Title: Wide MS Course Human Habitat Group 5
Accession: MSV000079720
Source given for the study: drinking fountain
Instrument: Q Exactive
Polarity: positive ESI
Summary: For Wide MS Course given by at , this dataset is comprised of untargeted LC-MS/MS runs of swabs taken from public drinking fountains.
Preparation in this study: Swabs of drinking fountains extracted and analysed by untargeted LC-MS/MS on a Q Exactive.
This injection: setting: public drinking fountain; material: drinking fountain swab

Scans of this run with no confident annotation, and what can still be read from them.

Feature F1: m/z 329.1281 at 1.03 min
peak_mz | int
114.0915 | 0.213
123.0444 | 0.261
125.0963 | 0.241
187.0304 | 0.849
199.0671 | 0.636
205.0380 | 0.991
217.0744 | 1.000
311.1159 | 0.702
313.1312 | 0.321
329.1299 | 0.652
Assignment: Fragments with one fitting formula: 123.0444 C7H7O2+, 114.0915 C6H12NO+.

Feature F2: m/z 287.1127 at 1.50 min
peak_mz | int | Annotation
95.0495 | 0.073 | C6H7O+
99.0443 | 0.074 | C5H7O2+
109.0650 | 0.069 | C7H9O+
111.0443 | 0.080 | C6H7O2+
123.0442 | 0.383 | C7H7O2+
135.0441 | 0.292 | C8H7O2+
139.0391 | 0.300 | C7H7O3+
151.0393 | 0.163 | C8H7O3+
163.0390 | 0.133 | 
287.1133 | 1.000 | C13H19O7+ precursor
Assignment: Best ion formula, uncertain: C13H19O7+.

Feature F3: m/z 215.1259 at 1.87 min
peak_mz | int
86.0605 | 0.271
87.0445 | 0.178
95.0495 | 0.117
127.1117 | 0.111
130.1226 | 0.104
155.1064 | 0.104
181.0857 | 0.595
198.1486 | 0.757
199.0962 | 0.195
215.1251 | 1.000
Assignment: Fragments with one fitting formula: 127.1117 C8H15O+.

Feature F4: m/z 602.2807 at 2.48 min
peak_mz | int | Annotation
151.0389 | 0.192 | C8H7O3+
163.0752 | 0.215 | C10H11O2+
167.0702 | 1.000 | C9H11O3+
168.0738 | 0.099 | 
181.0494 | 0.091 | C9H9O4+
193.0858 | 0.282 | C11H13O3+
249.1118 | 0.088 | C14H17O4+
355.1536 | 0.147 | 
387.1800 | 0.111 | 
405.1903 | 0.267 | C22H29O7+
Assignment: Tentatively COc1cc(CC(CO)C(COC2OC(CO)C(O)C(O)C2O)Cc2cc(OC)c(O)c(OC)c2)cc(OC)c1O or a related isomer (C28H40O13, [M+NH4]+). Class: Lignan glycosides.
Ranked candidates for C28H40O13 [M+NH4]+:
  COc1cc(CC(CO)C(COC2OC(CO)C(O)C(O)C2O)Cc2cc(OC)c(O)c(OC)c2)cc(OC)c1O 23%
  COCC(Cc1cc(OC)c(O)c(OC)c1)C(COC1OC(CO)C(O)C(O)C1O)Cc1cc(O)c(O)c(OC)c1 4%
  COc1cc(CC(CO)C(CO)Cc2cc(OC)c(OC3OC(CO)C(O)C(O)C3O)c(OC)c2)cc(OC)c1O 3%
  none of these 70%

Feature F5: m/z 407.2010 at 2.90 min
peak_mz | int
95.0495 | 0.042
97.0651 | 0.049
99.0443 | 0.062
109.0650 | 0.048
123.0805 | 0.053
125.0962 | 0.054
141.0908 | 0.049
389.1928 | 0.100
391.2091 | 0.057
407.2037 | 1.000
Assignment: Ranked ion formulas (unconfirmed): C17H31N2O9+, score 0.75. The first would be C17H30N2O9 as [M+H]+. If C17H31N2O9+: fragments: 389.1928 C17H29N2O8+, 141.0908 C8H13O2+, 109.0650 C7H9O+, 99.0443 C5H7O2+, 97.0651 C6H9O+, 95.0495 C6H7O+.

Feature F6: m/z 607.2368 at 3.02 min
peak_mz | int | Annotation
155.0704 | 0.041 | C8H11O3+
181.0494 | 1.000 | C9H9O4+
182.0528 | 0.100 | 
193.0858 | 0.049 | C11H13O3+
199.0599 | 0.059 | C9H11O5+
265.1432 | 0.217 | C15H21O4+
266.1467 | 0.042 | 
325.0911 | 0.061 | C15H17O8+
Assignment: C30H39O13+; most likely C30H38O13 as [M+H]+. No structure assigned.

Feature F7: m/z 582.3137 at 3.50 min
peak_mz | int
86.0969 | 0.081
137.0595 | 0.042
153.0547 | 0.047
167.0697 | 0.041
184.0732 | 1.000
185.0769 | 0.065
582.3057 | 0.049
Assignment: Fragments with one fitting formula: 86.0969 C5H12N+. Ranked ion formulas (unconfirmed): C30H45N3NaO7+, score 0.08.

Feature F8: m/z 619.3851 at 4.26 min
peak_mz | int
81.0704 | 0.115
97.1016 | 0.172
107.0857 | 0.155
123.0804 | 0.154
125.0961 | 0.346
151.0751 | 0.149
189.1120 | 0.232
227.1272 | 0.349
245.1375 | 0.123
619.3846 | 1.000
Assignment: Fragments with one fitting formula: 107.0857 C8H11+, 97.1016 C7H13+, 81.0704 C6H9+. Ranked ion formulas (unconfirmed): C35H55O9+, score 0.22.

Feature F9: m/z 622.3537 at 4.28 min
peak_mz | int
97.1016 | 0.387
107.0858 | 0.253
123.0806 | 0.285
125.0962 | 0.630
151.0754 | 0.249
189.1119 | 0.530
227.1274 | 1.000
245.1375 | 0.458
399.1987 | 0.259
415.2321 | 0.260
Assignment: Fragments with one fitting formula: 107.0858 C8H11+, 97.1016 C7H13+. Ranked ion formulas (unconfirmed): C28H52N3O12+, score 0.30.

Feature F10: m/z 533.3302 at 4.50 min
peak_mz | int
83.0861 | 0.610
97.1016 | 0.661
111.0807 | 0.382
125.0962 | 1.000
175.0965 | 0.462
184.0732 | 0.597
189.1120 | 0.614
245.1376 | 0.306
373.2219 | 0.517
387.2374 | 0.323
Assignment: Fragments with one fitting formula: 111.0807 C7H11O+, 97.1016 C7H13+, 83.0861 C6H11+.

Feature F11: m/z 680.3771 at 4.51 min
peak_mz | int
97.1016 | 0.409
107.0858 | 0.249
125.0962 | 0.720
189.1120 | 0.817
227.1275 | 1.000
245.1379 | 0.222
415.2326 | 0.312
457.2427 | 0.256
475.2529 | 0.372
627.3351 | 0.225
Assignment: Fragments with one fitting formula: 107.0858 C8H11+, 97.1016 C7H13+.

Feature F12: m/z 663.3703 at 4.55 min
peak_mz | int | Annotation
95.0495 | 0.268 | C6H7O+
97.1015 | 0.471 | C7H13+
107.0858 | 0.404 | C8H11+
121.1013 | 0.232 | 
125.0962 | 0.889 | 
149.0961 | 0.292 | 
189.1119 | 0.740 | C9H17O4+
227.1307 | 1.000 | 
245.1420 | 0.266 | 
415.2323 | 0.259 | C21H35O8+
Assignment: Best ion formula, uncertain: C36H55O11+. The call may need more than this one scan.

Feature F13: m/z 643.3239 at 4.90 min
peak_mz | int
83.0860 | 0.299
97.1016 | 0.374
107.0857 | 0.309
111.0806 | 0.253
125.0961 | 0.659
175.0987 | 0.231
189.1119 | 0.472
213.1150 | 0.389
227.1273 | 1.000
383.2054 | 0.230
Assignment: Fragments with one fitting formula: 111.0806 C7H11O+, 107.0857 C8H11+, 97.1016 C7H13+, 83.0860 C6H11+.

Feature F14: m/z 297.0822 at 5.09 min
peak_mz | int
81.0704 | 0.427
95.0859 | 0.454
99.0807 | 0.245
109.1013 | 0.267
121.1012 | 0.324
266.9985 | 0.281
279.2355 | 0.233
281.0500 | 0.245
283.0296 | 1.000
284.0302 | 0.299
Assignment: Fragments with one fitting formula: 95.0859 C7H11+, 81.0704 C6H9+.

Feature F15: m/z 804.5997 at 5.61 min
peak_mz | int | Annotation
85.1017 | 0.240 | C6H13+
87.0445 | 0.157 | C4H7O2+
89.0602 | 1.000 | C4H9O2+
95.0859 | 0.066 | C7H11+
97.1016 | 0.064 | C7H13+
107.0857 | 0.068 | C8H11+
117.0911 | 0.119 | C6H13O2+
133.0859 | 0.669 | 
177.1120 | 0.235 | C8H17O4+
184.0731 | 0.195 | C9H12O4+•
Assignment: C40H86NO14+; most likely C40H82O14 as [M+NH4]+. No structure assigned. Class: Organooxygen compounds.
Ranked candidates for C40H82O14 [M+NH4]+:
  CCCCCCCCCCCCCCOCCOCCOCCOCCOCCOCCOCCOCCOCCOCCOCCOCCOCCO 49%
  none of these 51%

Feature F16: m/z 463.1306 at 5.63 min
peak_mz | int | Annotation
85.1017 | 0.207 | C6H13+
89.0602 | 1.000 | 
133.0859 | 0.605 | 
177.1120 | 0.156 | 
223.0634 | 0.205 | 
225.0425 | 0.184 | 
239.1486 | 0.133 | 
283.1747 | 0.102 | 
299.0612 | 0.303 | C16H13NO3S+•
300.0618 | 0.096 | 
Assignment: Best ion formula, uncertain: C23H22F3N2O3S+. A better scan would help confirm this.
